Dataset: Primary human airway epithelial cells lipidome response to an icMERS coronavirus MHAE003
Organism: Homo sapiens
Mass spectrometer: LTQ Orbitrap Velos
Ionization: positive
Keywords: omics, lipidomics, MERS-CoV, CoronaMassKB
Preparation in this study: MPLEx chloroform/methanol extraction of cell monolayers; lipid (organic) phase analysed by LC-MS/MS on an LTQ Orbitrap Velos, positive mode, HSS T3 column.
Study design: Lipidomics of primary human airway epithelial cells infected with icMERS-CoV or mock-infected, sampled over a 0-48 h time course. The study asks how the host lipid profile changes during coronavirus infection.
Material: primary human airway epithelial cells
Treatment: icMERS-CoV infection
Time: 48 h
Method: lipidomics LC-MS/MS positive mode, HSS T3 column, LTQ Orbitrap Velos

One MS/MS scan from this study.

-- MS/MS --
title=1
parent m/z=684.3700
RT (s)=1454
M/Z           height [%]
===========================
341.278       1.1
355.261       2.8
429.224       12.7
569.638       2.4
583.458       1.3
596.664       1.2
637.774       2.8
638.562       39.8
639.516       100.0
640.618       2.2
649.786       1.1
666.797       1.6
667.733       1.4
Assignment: Reads as siloxane background ion. A better scan would help confirm this. Confidence 0.93.
